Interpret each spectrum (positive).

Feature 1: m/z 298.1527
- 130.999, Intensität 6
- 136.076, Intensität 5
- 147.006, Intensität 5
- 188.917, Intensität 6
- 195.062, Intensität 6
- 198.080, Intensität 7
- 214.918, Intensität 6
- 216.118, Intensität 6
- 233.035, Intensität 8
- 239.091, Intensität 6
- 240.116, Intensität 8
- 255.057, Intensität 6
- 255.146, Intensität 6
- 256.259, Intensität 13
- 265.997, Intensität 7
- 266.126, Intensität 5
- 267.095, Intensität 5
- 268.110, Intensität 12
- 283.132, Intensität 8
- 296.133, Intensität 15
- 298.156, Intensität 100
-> Ion formula probably C17H20N3O2+. This scan alone may not settle the call. tR 164 s.

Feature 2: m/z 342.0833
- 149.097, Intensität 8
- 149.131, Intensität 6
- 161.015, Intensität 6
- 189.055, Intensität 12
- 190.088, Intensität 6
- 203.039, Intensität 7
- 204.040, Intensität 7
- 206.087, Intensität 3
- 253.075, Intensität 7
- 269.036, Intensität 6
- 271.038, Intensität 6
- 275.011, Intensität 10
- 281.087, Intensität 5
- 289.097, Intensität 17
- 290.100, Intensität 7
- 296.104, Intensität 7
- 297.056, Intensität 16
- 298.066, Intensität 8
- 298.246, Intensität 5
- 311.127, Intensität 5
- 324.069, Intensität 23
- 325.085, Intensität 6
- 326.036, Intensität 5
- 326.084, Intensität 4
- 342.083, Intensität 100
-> Ion formula probably C18H14ClFN3O+. This scan alone may not settle the call. tR 179 s.

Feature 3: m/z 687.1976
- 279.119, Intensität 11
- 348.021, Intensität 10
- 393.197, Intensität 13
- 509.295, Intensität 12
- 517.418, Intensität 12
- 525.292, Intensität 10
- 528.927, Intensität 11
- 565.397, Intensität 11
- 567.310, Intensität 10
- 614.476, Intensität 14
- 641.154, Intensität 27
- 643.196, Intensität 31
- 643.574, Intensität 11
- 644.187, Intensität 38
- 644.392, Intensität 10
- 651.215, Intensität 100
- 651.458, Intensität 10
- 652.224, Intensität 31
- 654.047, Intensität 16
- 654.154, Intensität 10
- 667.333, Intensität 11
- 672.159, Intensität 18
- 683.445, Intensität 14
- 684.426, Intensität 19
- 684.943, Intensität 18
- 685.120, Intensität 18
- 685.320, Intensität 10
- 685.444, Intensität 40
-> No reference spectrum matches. No formula scored well. Neutral losses: HCl to 651.215, HNCO to 644.187, C2H6O to 641.154. tR 349 s.

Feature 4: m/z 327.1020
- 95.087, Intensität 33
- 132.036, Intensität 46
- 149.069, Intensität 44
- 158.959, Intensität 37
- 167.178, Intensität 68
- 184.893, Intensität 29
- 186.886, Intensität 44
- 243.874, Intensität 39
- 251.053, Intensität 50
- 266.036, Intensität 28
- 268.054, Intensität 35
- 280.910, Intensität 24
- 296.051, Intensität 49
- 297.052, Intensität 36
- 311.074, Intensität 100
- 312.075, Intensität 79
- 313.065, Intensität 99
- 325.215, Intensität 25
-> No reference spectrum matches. No formula scored well. Fragments with one fitting formula: 95.087 C7H11+. tR 363 s.

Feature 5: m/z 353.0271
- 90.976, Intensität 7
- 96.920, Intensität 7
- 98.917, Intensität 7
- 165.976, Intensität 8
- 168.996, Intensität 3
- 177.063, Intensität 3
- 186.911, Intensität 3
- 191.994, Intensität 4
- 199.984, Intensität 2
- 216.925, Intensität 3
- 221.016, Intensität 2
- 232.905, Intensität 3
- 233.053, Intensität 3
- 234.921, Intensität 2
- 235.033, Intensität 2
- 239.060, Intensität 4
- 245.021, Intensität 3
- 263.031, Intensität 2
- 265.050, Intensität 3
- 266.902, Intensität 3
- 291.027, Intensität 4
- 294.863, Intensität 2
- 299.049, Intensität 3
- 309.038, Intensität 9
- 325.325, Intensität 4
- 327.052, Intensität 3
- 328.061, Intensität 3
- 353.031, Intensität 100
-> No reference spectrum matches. No formula scored well. Neutral losses: CO2 to 309.038. tR 13 s.

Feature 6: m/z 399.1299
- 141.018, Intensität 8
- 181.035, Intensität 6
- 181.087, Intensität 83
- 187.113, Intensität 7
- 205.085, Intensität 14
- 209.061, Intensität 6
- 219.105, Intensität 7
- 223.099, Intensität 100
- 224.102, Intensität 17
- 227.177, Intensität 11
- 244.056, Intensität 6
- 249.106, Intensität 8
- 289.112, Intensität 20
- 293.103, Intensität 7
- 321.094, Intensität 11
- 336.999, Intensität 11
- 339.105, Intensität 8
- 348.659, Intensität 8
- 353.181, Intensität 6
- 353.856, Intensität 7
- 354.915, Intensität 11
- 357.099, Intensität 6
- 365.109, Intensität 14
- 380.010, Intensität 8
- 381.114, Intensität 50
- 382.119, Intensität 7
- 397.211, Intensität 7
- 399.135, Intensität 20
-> Fragments: 223.099 C12H15O4+, 181.087 C10H13O3+. Ion formula probably C18H23O10+. Estimated probability 0.55. tR 184 s.

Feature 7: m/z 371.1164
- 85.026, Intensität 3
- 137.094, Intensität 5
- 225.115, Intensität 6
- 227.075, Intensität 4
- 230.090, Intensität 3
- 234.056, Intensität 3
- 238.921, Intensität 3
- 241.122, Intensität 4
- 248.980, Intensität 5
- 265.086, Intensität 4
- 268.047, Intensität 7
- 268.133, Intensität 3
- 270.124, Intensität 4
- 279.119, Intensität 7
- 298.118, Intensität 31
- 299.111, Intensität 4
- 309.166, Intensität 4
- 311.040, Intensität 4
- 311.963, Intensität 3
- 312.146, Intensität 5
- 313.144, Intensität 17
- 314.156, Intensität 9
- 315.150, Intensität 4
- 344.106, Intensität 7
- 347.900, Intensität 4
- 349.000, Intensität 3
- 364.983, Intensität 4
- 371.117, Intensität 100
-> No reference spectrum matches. Ranked ion formulas (unconfirmed): C18H19N4O3S+, score 0.09. Neutral losses: HCN to 344.106. tR 164 s.

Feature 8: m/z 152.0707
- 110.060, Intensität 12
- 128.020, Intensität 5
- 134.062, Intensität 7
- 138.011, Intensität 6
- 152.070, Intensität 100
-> C8H10NO2+; most likely C8H9NO2 as [M+H]+. No structure assigned. tR 59 s.

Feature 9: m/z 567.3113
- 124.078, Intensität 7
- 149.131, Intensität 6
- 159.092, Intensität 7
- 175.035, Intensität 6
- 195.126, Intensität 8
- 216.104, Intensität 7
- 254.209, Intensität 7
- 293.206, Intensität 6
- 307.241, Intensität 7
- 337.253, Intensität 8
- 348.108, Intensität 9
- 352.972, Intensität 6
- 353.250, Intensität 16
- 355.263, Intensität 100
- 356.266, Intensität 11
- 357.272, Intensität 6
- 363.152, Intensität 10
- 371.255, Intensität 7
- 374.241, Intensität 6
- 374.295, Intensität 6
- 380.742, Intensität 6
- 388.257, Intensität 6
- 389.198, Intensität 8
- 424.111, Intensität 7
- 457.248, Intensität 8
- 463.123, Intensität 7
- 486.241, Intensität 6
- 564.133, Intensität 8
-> Ion formula probably C30H47O10+. This scan alone may not settle the call. Estimated probability 0.79. tR 196 s.

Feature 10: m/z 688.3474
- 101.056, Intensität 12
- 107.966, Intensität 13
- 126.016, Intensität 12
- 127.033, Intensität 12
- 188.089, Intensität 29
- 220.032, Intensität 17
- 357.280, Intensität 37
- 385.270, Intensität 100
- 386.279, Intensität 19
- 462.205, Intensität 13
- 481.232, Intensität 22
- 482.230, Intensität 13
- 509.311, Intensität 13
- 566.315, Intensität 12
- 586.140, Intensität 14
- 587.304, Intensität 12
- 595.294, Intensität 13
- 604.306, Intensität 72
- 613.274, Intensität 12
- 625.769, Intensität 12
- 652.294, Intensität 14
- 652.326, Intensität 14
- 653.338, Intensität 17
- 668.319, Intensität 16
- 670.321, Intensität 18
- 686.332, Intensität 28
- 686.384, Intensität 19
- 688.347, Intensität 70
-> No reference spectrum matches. No formula scored well. Neutral losses: 2 H2O to 652.326. tR 246 s.

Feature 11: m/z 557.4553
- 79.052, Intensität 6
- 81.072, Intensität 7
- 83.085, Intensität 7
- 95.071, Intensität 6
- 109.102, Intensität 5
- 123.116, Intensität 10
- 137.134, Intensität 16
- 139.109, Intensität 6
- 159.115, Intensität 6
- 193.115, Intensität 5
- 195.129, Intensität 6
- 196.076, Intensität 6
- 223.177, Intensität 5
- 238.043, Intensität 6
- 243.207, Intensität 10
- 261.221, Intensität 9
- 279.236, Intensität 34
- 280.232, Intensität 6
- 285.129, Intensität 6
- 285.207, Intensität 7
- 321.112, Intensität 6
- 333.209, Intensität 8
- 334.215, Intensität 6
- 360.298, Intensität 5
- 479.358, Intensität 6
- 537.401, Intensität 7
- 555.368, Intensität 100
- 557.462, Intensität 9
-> Ion formula C36H61O4+; adduct and structure open. This ion alone may not settle the call. Some main peaks are unassigned, so the spectrum may be mixed. tR 303 s.

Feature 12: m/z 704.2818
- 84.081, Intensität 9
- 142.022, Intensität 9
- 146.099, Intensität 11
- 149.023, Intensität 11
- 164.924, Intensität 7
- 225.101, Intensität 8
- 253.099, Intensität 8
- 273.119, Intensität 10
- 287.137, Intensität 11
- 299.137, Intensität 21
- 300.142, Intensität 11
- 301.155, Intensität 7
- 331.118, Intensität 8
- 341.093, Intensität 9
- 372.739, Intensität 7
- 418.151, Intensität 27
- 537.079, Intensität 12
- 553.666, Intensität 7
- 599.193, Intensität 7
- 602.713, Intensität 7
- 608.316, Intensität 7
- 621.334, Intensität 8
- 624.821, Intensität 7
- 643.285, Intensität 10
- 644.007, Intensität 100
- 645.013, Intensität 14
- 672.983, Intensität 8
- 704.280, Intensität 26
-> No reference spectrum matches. No formula scored well. Fragments with one fitting formula: 84.081 C5H10N+. tR 239 s.

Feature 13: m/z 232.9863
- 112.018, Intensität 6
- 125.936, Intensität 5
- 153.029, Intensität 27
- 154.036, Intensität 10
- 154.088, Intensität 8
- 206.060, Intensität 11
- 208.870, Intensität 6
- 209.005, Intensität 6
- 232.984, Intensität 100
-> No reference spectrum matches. No formula scored well. Neutral losses: SO3 to 153.029. tR 137 s.

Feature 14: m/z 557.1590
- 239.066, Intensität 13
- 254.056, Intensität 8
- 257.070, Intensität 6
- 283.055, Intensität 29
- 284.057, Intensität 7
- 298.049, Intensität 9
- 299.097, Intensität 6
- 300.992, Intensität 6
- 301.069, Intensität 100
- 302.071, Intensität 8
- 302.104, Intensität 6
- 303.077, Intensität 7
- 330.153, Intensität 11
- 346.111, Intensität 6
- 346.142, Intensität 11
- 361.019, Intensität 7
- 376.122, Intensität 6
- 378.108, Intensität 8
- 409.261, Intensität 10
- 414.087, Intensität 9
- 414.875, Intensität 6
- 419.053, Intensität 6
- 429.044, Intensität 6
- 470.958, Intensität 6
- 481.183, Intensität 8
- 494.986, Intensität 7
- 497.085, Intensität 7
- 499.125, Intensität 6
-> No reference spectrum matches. Ranked ion formulas (unconfirmed): C23H29N2O14+, score 0.11. tR 162 s.

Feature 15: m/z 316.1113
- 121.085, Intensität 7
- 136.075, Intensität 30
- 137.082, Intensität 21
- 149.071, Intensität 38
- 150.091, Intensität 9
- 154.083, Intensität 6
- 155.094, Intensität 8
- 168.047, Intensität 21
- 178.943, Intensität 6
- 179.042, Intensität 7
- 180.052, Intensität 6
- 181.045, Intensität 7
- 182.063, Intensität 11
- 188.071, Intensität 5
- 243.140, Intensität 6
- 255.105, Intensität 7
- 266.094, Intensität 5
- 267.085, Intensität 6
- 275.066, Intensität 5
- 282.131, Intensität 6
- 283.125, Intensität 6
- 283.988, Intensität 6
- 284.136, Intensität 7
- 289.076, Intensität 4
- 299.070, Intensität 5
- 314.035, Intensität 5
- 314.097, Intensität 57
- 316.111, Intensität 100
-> Peaks explained: 149.071 C8H9N2O+, 136.075 C8H10NO+. C16H18N3O2S+; most likely C16H17N3O2S as [M+H]+. No structure assigned. Estimated probability 0.77. tR 157 s.
Structure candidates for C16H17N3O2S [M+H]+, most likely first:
Omeprazole 4-desmethylthioether, COc1ccc2nc(SCc3[nH]cc(C)c(=O)c3C)[nH]c2c1, p=45%
COc1ccc2nc(SCc3ncc(CO)cc3C)[nH]c2c1 (in silico), p=6%
COc1ccc2nc(S(=O)Cc3ncc(C)cc3C)[nH]c2c1, p=5%
something else, p=44%

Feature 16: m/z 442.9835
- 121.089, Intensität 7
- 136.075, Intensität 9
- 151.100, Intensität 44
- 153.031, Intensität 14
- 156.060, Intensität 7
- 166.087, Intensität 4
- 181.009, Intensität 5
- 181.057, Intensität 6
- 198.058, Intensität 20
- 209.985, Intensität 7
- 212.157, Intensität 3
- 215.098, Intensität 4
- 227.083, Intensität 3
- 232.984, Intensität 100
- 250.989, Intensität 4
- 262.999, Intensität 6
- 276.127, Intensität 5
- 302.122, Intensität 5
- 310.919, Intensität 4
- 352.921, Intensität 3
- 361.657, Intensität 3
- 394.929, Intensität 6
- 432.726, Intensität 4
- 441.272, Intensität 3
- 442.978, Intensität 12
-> Reads as inorganic or metal-containing ion. This scan alone may not settle the call. Estimated probability 0.78. tR 138 s.

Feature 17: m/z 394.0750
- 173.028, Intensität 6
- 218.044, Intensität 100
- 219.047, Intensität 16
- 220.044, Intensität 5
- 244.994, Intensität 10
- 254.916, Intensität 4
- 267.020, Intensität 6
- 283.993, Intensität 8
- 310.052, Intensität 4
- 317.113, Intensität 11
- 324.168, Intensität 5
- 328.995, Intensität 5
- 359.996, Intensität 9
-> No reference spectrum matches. Ranked ion formulas (unconfirmed): C15H17NNaO10+, score 0.28; C21H16NO5S+, score 0.15. Neutral losses: C6H8O6 to 218.044. tR 106 s.

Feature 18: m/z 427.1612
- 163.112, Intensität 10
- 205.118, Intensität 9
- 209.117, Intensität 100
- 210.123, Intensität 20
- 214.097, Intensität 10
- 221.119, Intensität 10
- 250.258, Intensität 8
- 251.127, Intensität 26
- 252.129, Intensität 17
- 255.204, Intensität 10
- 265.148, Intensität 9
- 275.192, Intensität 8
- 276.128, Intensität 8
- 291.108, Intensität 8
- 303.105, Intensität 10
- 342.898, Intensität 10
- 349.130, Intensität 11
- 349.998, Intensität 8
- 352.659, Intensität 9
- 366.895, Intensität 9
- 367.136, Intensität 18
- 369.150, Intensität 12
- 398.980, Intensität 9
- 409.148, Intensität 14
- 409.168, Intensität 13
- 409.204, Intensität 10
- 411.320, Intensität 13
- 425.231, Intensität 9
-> Ion formula probably C20H27O10+. Estimated probability 0.55. tR 207 s.

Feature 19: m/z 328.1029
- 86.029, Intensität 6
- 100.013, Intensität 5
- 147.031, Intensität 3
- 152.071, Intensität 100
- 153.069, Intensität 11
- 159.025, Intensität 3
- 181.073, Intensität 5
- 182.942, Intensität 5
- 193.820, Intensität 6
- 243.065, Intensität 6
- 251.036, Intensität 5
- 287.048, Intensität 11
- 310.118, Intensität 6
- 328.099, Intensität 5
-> Fragments: 153.069 C12H9+, 152.071 C8H10NO2+. Likely Acetaminophen glucuronide, CC(=O)Nc1ccc(OC2OC(C(=O)O)C(O)C(O)C2O)cc1 or a close isomer (C14H17NO8, [M+H]+). Estimated probability 0.84. tR 34 s.
Structure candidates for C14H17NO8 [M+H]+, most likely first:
Acetaminophen glucuronide, CC(=O)Nc1ccc(OC2OC(C(=O)O)C(O)C(O)C2O)cc1, p=84%
something else, p=16%

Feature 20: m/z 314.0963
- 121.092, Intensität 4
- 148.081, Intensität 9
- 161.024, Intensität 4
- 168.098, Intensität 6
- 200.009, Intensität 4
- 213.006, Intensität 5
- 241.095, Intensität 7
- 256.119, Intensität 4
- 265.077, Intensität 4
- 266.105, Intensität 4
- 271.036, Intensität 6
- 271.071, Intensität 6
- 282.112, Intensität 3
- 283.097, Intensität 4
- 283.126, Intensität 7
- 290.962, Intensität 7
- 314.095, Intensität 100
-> Ion formula C16H16N3O2S+; adduct and structure open. This ion alone may not settle the call. tR 145 s.

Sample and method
Organism: Homo sapiens
Instrument: maXis
Preparation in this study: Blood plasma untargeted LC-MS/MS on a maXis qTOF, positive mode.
Sample metadata: material: blood plasma; treatment: probe drugs (omeprazole, dextromethorphan, caffeine, midazolam); time: 120 min after dosing; clinical group: after antibiotics; method: LC-MS/MS positive mode maXis
Study: INN - Drug Metabolism Blood
